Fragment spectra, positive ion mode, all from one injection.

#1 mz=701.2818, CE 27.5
397.2023	6
425.1978	5	C26H25N4O2+
462.1690	9
479.2087	4	C29H27N4O3+
482.2302	8	C26H32N3O6+
483.2394	5
494.1925	8	C26H28N3O7+
511.2335	6
512.2416	15
521.2213	5	C33H31NO5+•
539.2295	5	C31H31N4O5+
553.2465	5
554.2503	5	C29H36N3O8+
577.2072	5	C32H33O10+
581.2390	7
598.2432	4	C35H36NO8+
599.2482	8	C30H37N3O10+•
608.2228	8	C31H34N3O10+
609.2339	4	C34H33N4O7+
623.2508	7	C35H35N4O7+
626.2327	11
627.2444	11	C34H35N4O8+
641.2610	22	C35H37N4O8+
642.2652	4
651.2488	11
669.2551	50	C36H37N4O9+
670.2579	4
701.2812	100	precursor
Assignment: Likely formula C37H40N4O10 ([M+H]+, ion C37H41N4O10+). (p = 0.76).

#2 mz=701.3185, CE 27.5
93.0704	2	C7H9+
93.1155	2
94.0388	3
211.8130	3
228.8108	2
423.2193	3	C27H27N4O+
437.2364	3
607.8938	3
611.2848	4	C32H41N3O9+•
620.8012	3
651.2841	8	C37H39N4O7+
669.2911	23	C37H41N4O8+
701.3182	100	precursor
Assignment: Ion formula probably C38H45N4O9+. (p = 0.65).
Structure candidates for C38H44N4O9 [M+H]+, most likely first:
- COC(=O)CCc1c(CC(=O)OC)c2cc3nc(cc4nc(cc5[nH]c(cc1[nH]2)c(CCC(=O)OC)c5CC(=O)OC)C(O)C4(C)C)C(C)=C3C 0.25
- COC(=O)CCc1c(C)c2cc3nc(cc4nc(cc5[nH]c(cc1[nH]2)c(CCC(=O)OC)c5C)C(C)(CC(=O)OC)C4=O)C(C)(CC(=O)OC)C3 0.11
- COC(=O)CCC1=C(CC(=O)OC)c2cc3[nH]c(cc4nc(cc5[nH]c(cc1n2)c(CCC(=O)OC)c5CC(=O)OC)C(C)(C)C4O)c(C)c3C 0.10
- COC(=O)CCC1=C(CC(=O)OC)c2cc3[nH]c(cc4nc(cc5[nH]c(cc1n2)c(CCC(=O)OC)c5CC(=O)OC)C(O)C4(C)C)c(C)c3C 0.09
- COC(=O)CCc1c(CC(=O)OC)c2cc3nc(cc4nc(cc5[nH]c(cc1[nH]2)c(CCC(=O)OC)c5CC(=O)OC)C(C)(C)C4O)C(C)=C3C 0.09
- none of these 0.36

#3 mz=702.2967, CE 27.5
85.0290	4
129.0699	5	C10H9+
131.0857	5	C10H11+
137.0597	3
141.0699	4	C11H9+
157.0648	5	C11H9O+
159.0805	6	C11H11O+
169.0647	2
174.0676	10
175.0753	3
186.0674	3
189.0910	21	C12H13O2+
201.0909	8	C13H13O2+
219.1015	100	C13H15O3+
220.1047	3
237.1126	2
Assignment: [M+NH4]+ of C32H44O16; a weak lead is COc1cc(C2c3cc(O)c(OC)cc3CC(CO)C2COC2OC(CO)C(O)C(O)C2OC2OC(CO)C(O)C(O)C2O)ccc1O or something close to it. (p = 0.53).
Structure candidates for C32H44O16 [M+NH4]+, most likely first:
- COc1cc(C2c3cc(O)c(OC)cc3CC(CO)C2COC2OC(CO)C(O)C(O)C2OC2OC(CO)C(O)C(O)C2O)ccc1O 0.13
- Clemastanin B, COc1cc(CC2COC(c3ccc(OC4OC(CO)C(O)C(O)C4O)c(OC)c3)C2CO)ccc1OC1OC(CO)C(O)C(O)C1O 0.08
- none of these 0.79

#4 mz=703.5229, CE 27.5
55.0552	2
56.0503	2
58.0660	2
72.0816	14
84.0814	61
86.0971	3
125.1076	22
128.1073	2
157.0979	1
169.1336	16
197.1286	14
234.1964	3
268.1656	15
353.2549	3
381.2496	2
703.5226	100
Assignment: By mass alone: 169.1336 C9H17N2O+, 125.1076 C7H13N2+. No confident formula. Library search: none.

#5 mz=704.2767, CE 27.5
69.0343	16	C4H5O+
81.0706	90	C6H9+
85.0290	27	C4H5O2+
93.0705	22	C7H9+
95.0134	23	C5H3O2+
95.0861	45	C7H11+
97.0290	43	C5H5O2+
105.0187	15	C3H5O4+
105.0704	39	C8H9+
107.0860	26	C8H11+
109.1016	18	C8H13+
113.0237	22	C5H5O3+
119.0859	62	C9H11+
121.1015	18	C9H13+
123.0079	36
123.1172	25	C9H15+
125.0235	15	C6H5O3+
127.0392	16	C6H7O3+
133.1013	26	C10H13+
135.1169	18	C10H15+
141.0184	22	C6H5O4+
159.1170	21	C12H15+
161.1326	44	C12H17+
165.0912	56	C10H13O2+
169.0132	21	C7H5O5+
189.1639	100	C14H21+
217.1589	25	C15H21O+
235.1693	56	C15H23O2+
Assignment: Ion formula probably C31H46NO17+. (p = 0.52).

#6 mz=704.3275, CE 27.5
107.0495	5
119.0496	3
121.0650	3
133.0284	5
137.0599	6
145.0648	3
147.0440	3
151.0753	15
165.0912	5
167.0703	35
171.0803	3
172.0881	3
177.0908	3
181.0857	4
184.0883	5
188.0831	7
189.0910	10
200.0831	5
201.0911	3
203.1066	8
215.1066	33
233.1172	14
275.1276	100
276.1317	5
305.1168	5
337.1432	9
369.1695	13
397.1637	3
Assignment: Tentative formulas, best first: C36H50NO13+, score 0.58. Assuming C36H50NO13+: assigned ions: 369.1695 C22H25O5+, 337.1432 C21H21O4+, 305.1168 C20H17O3+, 275.1276 C16H19O4+, 233.1172 C14H17O3+, 215.1066 C14H15O2+, 203.1066 C13H15O2+, 189.0910 C12H13O2+, 167.0703 C9H11O3+, 165.0912 C10H13O2+, 151.0753 C9H11O2+, 137.0599 C8H9O2+, 133.0284 C8H5O2+, 107.0495 C7H7O+. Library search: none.

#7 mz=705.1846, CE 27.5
87.9604	1
109.9167	1
112.8963	1
114.8931	1
121.0133	1
178.1655	1
381.0786	1
423.0797	1
498.6651	1
543.1323	20	C21H28NaO15+
705.1845	100	precursor
Assignment: Ion formula probably C27H38NaO20+. (p = 0.53).

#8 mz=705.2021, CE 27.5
57.0343	2
61.0292	3
69.0342	8	C4H5O+
81.0341	4
85.0290	30	C4H5O2+
97.0288	10	C5H5O2+
109.0286	3
127.0390	5	C6H7O3+
145.0494	6	C6H9O4+
206.0727	2
233.0598	2
234.0672	4
249.0905	2
262.0623	2
263.0698	3
277.0855	11	C18H13O3+
279.1014	2
291.0645	3
305.0804	13	C19H13O4+
307.0959	3
319.0599	3
333.0753	15	C20H13O5+
335.0906	4
337.1066	5	C20H17O5+
351.0858	9	C20H15O6+
363.0858	12	C21H15O6+
381.0963	100	C21H17O7+
382.1000	4
Assignment: [M+H]+ of C33H36O17; a weak lead is COc1cc2c(OC3OC(CO)C(O)C(O)C3OC3OC(CO)C(O)C(O)C3O)c3c(c(-c4ccc5c(c4)OCO5)c2cc1OC)C(=O)OC3 or something close to it. (p = 0.51).

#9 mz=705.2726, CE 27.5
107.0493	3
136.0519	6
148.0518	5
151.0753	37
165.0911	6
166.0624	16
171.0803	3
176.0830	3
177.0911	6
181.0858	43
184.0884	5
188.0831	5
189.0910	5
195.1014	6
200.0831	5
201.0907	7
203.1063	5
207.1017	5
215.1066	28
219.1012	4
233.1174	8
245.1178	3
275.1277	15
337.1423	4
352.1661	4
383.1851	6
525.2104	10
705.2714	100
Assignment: Losses from the precursor: C6H12O6 to 525.2104. By mass alone: 107.0493 C7H7O+. Tentative formulas, best first: C28H50O18P+, score 0.35; C33H46NaO15+, score 0.19. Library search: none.

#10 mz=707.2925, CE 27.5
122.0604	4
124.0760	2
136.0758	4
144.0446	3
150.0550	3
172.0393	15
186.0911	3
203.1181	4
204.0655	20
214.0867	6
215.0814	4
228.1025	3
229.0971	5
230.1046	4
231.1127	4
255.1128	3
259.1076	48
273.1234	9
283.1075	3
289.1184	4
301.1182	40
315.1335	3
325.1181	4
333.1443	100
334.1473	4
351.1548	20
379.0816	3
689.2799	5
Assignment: Tentative formulas, best first: C36H43N4O11+, score 0.28. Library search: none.

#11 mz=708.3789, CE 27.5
55.0551	10	C4H7+
67.0550	15	C5H7+
69.0706	4
79.0549	19	C6H7+
81.0706	10	C6H9+
83.0498	9	C5H7O+
83.0860	4
91.0547	8	C7H7+
93.0704	12	C7H9+
95.0860	5	C7H11+
97.1015	5	C7H13+
105.0703	9	C8H9+
107.0494	6	C7H7O+
107.0859	15	C8H11+
109.1016	7	C8H13+
119.0858	7	C9H11+
121.1014	6	C9H13+
125.0964	5	C8H13O+
131.0855	5	C10H11+
133.1013	7	C10H13+
145.1011	4	C11H13+
147.1167	5	C11H15+
149.0961	18	C10H13O+
227.1284	4
275.2004	19	C18H27O2+
349.2372	100	C21H33O4+
350.2410	7
367.2481	11	C21H35O5+
Assignment: [M+NH4]+ of C33H54O15; a weak lead is CCC=CCC1C(=O)C=CC1CCCCCCCC(=O)OC(CO)COC1OC(COC2OC(CO)C(O)C(O)C2O)C(O)C(O)C1O or something close to it. (p = 0.50).
Structure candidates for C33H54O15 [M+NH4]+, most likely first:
- CCC=CCC1C(=O)C=CC1CCCCCCCC(=O)OC(CO)COC1OC(COC2OC(CO)C(O)C(O)C2O)C(O)C(O)C1O 0.05
- CCC=CCC1C(=O)C=CC1CCCCCCCC(=O)OCC(O)COC1OC(COC2OC(CO)C(O)C(O)C2O)C(O)C(O)C1O (in silico) 0.05
- none of these 0.90

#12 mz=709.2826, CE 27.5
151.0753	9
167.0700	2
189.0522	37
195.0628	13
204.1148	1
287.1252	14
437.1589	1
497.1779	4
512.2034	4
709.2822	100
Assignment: No confident formula. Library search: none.

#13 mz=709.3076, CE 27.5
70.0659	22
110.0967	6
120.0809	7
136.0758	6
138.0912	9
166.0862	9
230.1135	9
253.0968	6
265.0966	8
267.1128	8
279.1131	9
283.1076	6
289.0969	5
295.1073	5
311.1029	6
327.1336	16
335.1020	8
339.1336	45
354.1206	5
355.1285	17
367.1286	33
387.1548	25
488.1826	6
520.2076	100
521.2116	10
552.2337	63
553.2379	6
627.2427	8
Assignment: By mass alone: 138.0912 C8H12NO+, 136.0758 C8H10NO+, 120.0809 C8H10N+, 110.0967 C7H12N+. No confident formula. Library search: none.

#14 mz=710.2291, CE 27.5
69.0343	4	C4H5O+
71.0499	5	C4H7O+
85.0291	17	C4H5O2+
97.0289	4	C5H5O2+
115.0545	11	C9H7+
117.0702	17	C9H9+
125.0234	5	C6H5O3+
129.0700	25	C10H9+
131.0493	9	C9H7O+
135.0440	7	C8H7O2+
143.0491	10	C10H7O+
145.0647	12	C10H9O+
157.0648	10	C11H9O+
159.0442	15	C10H7O2+
161.0598	10	C10H9O2+
171.0438	10	C11H7O2+
173.0598	17	C11H9O2+
185.0597	9	C12H9O2+
187.0390	7	C11H7O3+
189.0549	4
199.0388	9	C12H7O3+
201.0547	21	C12H9O3+
217.0495	10	C12H9O4+
229.0495	16	C13H9O4+
231.0652	34	C13H11O4+
247.0600	100	C13H11O5+
248.0634	4
409.1132	4	C19H21O10+
Assignment: Likely formula C32H36O17 ([M+NH4]+, ion C32H40NO17+). (p = 0.82).
Structure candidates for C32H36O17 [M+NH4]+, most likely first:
- COc1cc(C2c3cc4c(c(OC5OC(CO)C(O)C(O)C5OC5OCC(O)C(=O)C5O)c3CC3COC(=O)C32)OCO4)cc(OC)c1O (in silico) 0.13
- COc1cc2c(c(OC)c1O)C(c1ccc(O)cc1)C1C(=O)OC3C(O)C(COC(=O)C1=C2)OC3(CO)OC1OC(CO)C(O)C(O)C1O 0.04
- none of these 0.83

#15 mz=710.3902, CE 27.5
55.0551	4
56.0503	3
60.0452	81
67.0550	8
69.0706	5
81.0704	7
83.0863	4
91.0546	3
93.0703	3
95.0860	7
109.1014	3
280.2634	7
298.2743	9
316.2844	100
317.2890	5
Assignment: By mass alone: 95.0860 C7H11+, 81.0704 C6H9+. No confident formula. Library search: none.

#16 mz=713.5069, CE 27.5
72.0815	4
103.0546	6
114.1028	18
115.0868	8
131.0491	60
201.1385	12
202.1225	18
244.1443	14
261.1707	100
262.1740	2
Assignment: By mass alone: 115.0868 C5H11N2O+, 114.1028 C5H12N3+, 103.0546 C8H7+. No confident formula. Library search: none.

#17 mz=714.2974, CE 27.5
69.0343	9	C4H5O+
81.0341	9	C5H5O+
85.0291	17	C4H5O2+
87.0083	6	C3H3O3+
97.0289	8	C5H5O2+
99.0446	4
103.0547	8	C8H7+
107.0496	10	C7H7O+
109.0288	8	C6H5O2+
127.0392	9	C6H7O3+
131.0492	10	C9H7O+
137.0598	7	C8H9O2+
145.0285	4	C9H5O2+
146.0725	4
151.0754	100	C9H11O2+
163.0755	24	C10H11O2+
165.0911	10	C10H13O2+
167.0704	70	C9H11O3+
177.0552	9	C10H9O3+
177.0911	29	C11H13O2+
189.0908	5	C12H13O2+
191.1065	4
201.0910	5	C13H13O2+
203.1066	4
217.1227	5	C14H17O2+
339.1590	17	C21H23O4+
371.1853	41	C22H27O5+
389.1957	52	C22H29O6+
Assignment: Likely formula C33H44O16 ([M+NH4]+, ion C33H48NO16+). (p = 0.79).

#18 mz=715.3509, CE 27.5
185.0420	2	C6H10NaO5+
201.0368	2	C6H10NaO6+
259.0797	1	C9H16NaO7+
275.0735	1	C9H16NaO8+
301.0899	1	C11H18NaO8+
319.1012	1	C11H20NaO9+
331.0997	3	C12H20NaO9+
345.1159	1	C13H22NaO9+
347.0945	5	C12H20NaO10+
363.0894	4	C12H20NaO11+
373.1472	1	C15H26NaO9+
391.2451	1	C21H36NaO5+
415.1959	1	C20H31O9+
437.1249	1
455.2281	1	C23H35O9+
463.1435	1	C17H28NaO13+
483.2180	2
493.1517	5
507.1681	1	C19H32NaO14+
521.1844	1	C20H34NaO14+
535.2008	1	C21H36NaO14+
553.2981	15	C27H46NaO10+
554.3049	1
563.2338	1	C25H39O14+
577.2463	2	C24H42NaO14+
617.2877	1
645.2762	1
715.3507	100	precursor
Assignment: Ion formula probably C33H56NaO15+. (p = 0.72).

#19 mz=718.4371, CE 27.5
55.0551	14	C4H7+
57.0343	9	C3H5O+
67.0550	100	C5H7+
69.0706	17	C5H9+
79.0549	20	C6H7+
81.0705	32	C6H9+
83.0863	10	C6H11+
91.0547	20	C7H7+
93.0705	19	C7H9+
95.0859	13	C7H11+
97.1019	7	C7H13+
105.0702	14	C8H9+
107.0859	17	C8H11+
109.1015	64	C8H13+
119.0857	12	C9H11+
121.1015	8	C9H13+
131.0859	9	C10H11+
133.1015	9	C10H13+
173.1174	20	C9H17O3+
227.1278	17	C12H19O4+
229.1434	64	C12H21O4+
269.1744	9	C15H25O4+
275.2009	16	C18H27O2+
349.2370	21	C21H33O4+
371.0526	15
409.2592	10	C23H37O6+
423.2736	44	C24H39O6+
503.3365	41
Assignment: Likely formula C36H60O13 ([M+NH4]+, ion C36H64NO13+). (p = 0.77).

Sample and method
Species named by the depositors: Rostellularia procumbens
Mass spectrometer: Q Exactive
Data set: Reference metabolome of Rostellularia procumbens, several tissues, redundant spectra removed
